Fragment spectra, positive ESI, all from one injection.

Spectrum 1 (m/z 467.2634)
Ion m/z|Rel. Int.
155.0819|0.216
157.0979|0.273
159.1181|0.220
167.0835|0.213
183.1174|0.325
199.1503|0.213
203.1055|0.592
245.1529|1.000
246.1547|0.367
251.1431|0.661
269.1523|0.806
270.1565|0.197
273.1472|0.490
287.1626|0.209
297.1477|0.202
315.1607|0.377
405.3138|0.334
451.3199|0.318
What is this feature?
Ion formula probably C25H39O8+. A better scan would help confirm this. Much of the strong signal is not assigned to this ion. RT 3.3 min.

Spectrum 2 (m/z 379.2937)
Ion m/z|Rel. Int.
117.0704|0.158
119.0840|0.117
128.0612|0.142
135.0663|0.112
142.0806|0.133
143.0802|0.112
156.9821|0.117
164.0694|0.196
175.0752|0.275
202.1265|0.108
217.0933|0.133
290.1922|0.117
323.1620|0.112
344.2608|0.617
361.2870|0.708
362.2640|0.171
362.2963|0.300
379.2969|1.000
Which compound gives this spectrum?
Ion formula probably C22H39N2O3+. A better scan would help confirm this. RT 3.3 min.

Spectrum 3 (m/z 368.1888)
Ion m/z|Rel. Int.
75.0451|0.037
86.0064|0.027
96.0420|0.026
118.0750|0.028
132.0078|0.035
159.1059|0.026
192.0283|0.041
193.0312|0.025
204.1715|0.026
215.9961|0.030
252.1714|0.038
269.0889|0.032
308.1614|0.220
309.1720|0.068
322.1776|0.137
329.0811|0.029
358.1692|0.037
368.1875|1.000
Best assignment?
Ion formula probably C19H30NO4S+. A better scan would help confirm this. RT 3.3 min.

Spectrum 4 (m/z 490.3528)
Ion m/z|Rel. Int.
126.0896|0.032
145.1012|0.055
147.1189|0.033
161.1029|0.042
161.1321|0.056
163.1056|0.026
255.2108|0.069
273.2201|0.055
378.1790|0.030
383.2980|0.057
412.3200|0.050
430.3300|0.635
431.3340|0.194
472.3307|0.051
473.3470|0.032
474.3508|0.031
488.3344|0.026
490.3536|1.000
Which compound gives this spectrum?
Ion formula probably C29H48NO5+. Class: Steroids and steroid derivatives. Confidence 0.82. RT 3.4 min.
Fragment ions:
- 145.1012 C11H13+
- 161.1321 C12H17+
- 255.2108 C19H27+
- 273.2201 C19H29O+
- 412.3200 C27H42NO2+ (loss of C2H6O3)
- 430.3300 C27H44NO3+ (loss of C2H4O2)
- 490.3536 C29H48NO5+ precursor

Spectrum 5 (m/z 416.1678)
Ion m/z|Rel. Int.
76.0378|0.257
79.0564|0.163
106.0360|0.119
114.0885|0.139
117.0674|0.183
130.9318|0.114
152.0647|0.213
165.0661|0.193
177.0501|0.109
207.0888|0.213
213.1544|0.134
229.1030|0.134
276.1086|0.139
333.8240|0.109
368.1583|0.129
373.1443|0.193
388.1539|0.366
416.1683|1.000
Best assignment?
The ion is C21H23N5NaO3+. Another ion of the same compound would help confirm this. RT 3.4 min.

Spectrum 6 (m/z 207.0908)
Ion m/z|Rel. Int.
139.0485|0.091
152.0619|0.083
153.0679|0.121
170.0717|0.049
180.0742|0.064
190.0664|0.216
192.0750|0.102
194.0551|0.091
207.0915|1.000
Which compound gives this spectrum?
The ion is C14H11N2+. A better scan would help confirm this. RT 3.5 min.

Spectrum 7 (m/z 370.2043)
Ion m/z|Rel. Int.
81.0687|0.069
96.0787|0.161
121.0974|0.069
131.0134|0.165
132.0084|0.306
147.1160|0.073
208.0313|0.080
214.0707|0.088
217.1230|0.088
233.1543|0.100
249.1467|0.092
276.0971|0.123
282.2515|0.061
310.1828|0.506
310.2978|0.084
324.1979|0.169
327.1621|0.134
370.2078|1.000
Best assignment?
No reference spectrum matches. No confident formula. Neutral losses: CH2O2 to 324.1979, C2H4O2 to 310.1828. By mass alone: 147.1160 C11H15+. RT 3.5 min.

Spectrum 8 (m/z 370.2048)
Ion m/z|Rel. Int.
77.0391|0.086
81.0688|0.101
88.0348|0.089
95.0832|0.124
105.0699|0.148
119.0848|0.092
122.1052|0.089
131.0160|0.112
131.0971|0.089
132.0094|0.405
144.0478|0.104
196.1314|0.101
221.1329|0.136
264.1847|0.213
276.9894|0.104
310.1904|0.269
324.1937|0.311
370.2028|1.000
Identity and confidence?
Ion formula probably C19H32NO4S+. RT 3.5 min.

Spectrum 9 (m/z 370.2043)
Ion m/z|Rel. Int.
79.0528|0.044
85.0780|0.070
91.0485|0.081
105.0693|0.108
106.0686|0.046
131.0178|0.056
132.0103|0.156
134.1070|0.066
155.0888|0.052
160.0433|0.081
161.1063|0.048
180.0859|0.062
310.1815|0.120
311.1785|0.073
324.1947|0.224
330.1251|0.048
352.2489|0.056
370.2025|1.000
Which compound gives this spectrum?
Ion formula probably C19H32NO4S+. RT 3.5 min.

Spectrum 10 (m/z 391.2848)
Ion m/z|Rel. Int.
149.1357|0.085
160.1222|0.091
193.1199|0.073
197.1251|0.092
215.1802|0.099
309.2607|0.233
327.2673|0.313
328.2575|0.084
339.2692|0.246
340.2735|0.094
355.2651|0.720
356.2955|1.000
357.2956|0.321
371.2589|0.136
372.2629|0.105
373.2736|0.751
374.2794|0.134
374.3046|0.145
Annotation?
The ion is C24H39O4+. A better scan would help confirm this. RT 3.7 min.

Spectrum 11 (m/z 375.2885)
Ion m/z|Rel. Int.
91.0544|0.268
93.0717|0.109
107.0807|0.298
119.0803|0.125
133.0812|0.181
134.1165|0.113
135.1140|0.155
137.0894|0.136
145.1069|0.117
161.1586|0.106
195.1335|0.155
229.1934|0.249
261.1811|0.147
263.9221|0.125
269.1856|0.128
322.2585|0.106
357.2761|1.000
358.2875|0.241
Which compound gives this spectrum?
The ion is C24H39O3+. Much of the strong signal is not assigned to this ion. RT 3.8 min.

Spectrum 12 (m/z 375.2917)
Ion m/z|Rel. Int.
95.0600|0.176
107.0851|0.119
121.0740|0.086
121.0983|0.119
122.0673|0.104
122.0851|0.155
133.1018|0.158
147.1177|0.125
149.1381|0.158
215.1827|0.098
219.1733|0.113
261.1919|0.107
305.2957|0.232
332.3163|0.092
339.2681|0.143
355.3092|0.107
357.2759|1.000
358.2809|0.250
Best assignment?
The ion is C24H39O3+. A better scan would help confirm this. RT 3.8 min.

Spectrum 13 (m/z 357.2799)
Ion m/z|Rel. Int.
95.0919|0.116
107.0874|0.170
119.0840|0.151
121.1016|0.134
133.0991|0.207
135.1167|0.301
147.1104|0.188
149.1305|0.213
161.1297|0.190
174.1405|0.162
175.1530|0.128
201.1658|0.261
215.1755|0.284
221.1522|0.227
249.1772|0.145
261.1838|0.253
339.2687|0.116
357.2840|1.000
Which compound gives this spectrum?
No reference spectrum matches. No confident formula. Neutral losses: H2O to 339.2687. By mass alone: 135.1167 C10H15+, 121.1016 C9H13+. RT 3.9 min.

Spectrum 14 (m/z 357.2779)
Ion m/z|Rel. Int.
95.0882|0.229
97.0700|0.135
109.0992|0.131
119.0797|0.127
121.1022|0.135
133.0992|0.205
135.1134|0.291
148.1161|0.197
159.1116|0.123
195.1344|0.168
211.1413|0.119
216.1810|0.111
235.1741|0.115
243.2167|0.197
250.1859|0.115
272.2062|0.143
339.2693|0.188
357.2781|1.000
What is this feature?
Ion formula probably C24H37O2+. Much of the strong signal is not assigned to this ion. RT 3.9 min.

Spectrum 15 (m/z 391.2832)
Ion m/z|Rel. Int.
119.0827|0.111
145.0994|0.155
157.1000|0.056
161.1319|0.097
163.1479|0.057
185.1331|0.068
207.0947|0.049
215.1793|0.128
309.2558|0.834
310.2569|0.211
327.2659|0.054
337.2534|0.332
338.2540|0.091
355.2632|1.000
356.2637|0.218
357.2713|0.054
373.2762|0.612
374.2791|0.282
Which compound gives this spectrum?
Tentatively 12-Ketolithocholic acid, CC(CCC(=O)O)C1CCC2C3CCC4CC(O)CCC4(C)C3CC(=O)C12C (C24H38O4, [M+H]+). Class: Steroids and steroid derivatives. Confidence 0.58. RT 3.9 min.
Fragment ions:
- 157.1000 C12H13+
- 161.1319 C12H17+
- 163.1479 C12H19+
- 215.1793 C16H23+
- 309.2558 C23H33+ (loss of CH6O4)
- 327.2659 C23H35O+ (loss of CH2O2 + H2O)
- 337.2534 C24H33O+ (loss of 3 H2O)
- 355.2632 C24H35O2+ (loss of 2 H2O)
Ranked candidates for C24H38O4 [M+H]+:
- 58% 12-Ketolithocholic acid, CC(CCC(=O)O)C1CCC2C3CCC4CC(O)CCC4(C)C3CC(=O)C12C
- 7% CC(CCC(=O)O)C1CCC2C3CCC4CCCCC4(C)C3C(=O)C(O)C12C
- 4% 3beta-Hydroxy-11-oxo-5beta-cholan-24-oic Acid, CC(CCC(=O)O)C1CCC2C3CCC4CC(O)CCC4(C)C3C(=O)CC12C
- 4% 3a,7k-chenodeoxy-cholic-acid, CC(CCC(=O)O)C1CCC2C3C(=O)CC4CC(O)CCC4(C)C3CCC12C
- 4% 7beta-Hydroxy-12-oxo-5beta-cholan-24-oic Acid, CC(CCC(=O)O)C1CCC2C3C(O)CC4CCCCC4(C)C3CC(=O)C12C
- 23% something else

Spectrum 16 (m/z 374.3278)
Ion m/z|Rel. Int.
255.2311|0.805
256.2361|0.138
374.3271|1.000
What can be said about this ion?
Ion formula probably C21H44NO4+. A better scan would help confirm this. Confidence 0.87. RT 4.5 min.
Fragment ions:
- 255.2311 C16H31O2+
- 374.3271 C21H44NO4+ precursor

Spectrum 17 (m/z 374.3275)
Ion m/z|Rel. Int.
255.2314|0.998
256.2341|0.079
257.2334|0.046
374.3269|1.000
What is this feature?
Ion formula probably C21H44NO4+. A better scan would help confirm this. Confidence 0.88. RT 4.5 min.
Fragment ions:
- 255.2314 C16H31O2+
- 374.3269 C21H44NO4+ precursor

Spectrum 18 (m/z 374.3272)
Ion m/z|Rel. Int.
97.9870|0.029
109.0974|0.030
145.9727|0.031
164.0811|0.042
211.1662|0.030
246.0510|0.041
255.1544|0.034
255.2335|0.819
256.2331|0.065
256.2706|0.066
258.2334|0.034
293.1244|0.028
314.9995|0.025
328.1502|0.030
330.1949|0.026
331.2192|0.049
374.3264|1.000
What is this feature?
Ion formula probably C21H44NO4+. A better scan would help confirm this. RT 4.5 min.

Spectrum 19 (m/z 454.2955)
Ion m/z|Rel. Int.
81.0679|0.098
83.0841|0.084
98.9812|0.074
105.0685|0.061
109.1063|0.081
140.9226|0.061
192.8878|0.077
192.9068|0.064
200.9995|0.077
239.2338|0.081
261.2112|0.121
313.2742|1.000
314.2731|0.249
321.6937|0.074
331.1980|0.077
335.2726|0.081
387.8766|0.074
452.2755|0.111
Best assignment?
The ion is C21H45NO7P+. Class: Glycerophospholipids. A better scan would help confirm this. Confidence 0.94. RT 4.6 min.
Fragment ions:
- 105.0685 C8H9+
- 313.2742 C19H37O3+

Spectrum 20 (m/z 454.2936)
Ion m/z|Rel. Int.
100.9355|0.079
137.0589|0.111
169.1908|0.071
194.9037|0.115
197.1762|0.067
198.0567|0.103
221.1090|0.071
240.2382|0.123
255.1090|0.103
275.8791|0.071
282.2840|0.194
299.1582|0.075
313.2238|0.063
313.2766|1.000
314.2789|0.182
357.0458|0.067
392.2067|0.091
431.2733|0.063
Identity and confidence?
Ion formula probably C21H45NO7P+. RT 4.8 min.

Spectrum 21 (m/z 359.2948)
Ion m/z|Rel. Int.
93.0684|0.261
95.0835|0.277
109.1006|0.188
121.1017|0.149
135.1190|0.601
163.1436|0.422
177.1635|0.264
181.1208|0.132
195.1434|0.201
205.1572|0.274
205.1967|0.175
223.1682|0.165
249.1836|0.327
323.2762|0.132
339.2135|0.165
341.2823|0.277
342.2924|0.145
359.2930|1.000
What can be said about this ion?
The ion is C24H39O2+. RT 5.1 min.

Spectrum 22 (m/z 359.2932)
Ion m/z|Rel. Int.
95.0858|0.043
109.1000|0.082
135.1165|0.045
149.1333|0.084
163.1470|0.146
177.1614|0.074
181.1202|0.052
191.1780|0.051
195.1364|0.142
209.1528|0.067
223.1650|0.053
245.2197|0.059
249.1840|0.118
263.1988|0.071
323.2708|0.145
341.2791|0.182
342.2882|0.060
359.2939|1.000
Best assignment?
Tentatively Lithocholic acid, CC(CCC(=O)O)C1CCC2C3CCC4CC(O)CCC4(C)C3CCC12C (C24H40O3, [M+H-H2O]+). Class: Steroids and steroid derivatives. Confidence 0.51. RT 5.1 min.
Fragment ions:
- 95.0858 C7H11+
- 109.1000 C8H13+
- 135.1165 C10H15+
- 163.1470 C12H19+
- 191.1780 C14H23+
- 195.1364 C12H19O2+
- 209.1528 C13H21O2+
- 249.1840 C16H25O2+
- 263.1988 C17H27O2+ (loss of C7H12)
- 323.2708 C24H35+ (loss of 2 H2O)
- 359.2939 C24H39O2+ precursor
Ranked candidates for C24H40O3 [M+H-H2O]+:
- 51% Lithocholic acid, CC(CCC(=O)O)C1CCC2C3CCC4CC(O)CCC4(C)C3CCC12C
- 4% CC(CCC(=O)O)C1CCC2C3CCC4(O)CCCCC4(C)C3CCC12C
- 4% CC(CCC(=O)O)C1CCC2C3CCC4CCCC(O)C4(C)C3CCC12C
- 41% something else

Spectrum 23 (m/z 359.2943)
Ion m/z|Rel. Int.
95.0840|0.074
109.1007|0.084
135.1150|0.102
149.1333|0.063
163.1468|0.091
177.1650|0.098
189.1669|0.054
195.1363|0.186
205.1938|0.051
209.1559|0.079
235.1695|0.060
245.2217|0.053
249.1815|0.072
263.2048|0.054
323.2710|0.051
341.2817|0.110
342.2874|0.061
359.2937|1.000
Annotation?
The ion is C24H39O2+. A better scan would help confirm this. RT 5.1 min.

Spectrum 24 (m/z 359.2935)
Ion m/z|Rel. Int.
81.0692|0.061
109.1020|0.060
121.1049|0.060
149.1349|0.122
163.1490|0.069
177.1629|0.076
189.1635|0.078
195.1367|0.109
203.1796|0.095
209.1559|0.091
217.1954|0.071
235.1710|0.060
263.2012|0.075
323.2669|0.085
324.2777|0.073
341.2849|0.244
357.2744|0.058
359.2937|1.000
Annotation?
The ion is C24H39O2+. A better scan would help confirm this. RT 5.1 min.

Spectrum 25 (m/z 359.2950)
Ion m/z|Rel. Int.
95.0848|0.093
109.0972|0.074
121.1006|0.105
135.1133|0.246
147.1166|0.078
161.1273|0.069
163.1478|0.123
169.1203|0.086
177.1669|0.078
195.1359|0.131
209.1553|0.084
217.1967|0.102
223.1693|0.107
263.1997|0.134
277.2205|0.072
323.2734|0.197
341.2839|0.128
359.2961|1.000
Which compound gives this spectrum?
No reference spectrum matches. No confident formula. Neutral losses: H2O to 341.2839, 2 H2O to 323.2734. By mass alone: 163.1478 C12H19+, 147.1166 C11H15+, 121.1006 C9H13+, 95.0848 C7H11+. RT 5.1 min.

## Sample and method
Source: Homo sapiens
Acquired on: maXis
Study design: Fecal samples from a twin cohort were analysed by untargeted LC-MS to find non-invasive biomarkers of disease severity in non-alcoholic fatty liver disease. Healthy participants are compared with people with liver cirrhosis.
Material: feces
Method: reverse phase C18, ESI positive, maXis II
Extract: methanol-water (1:1)
Clinical group: healthy
Project: twin study
MassIVE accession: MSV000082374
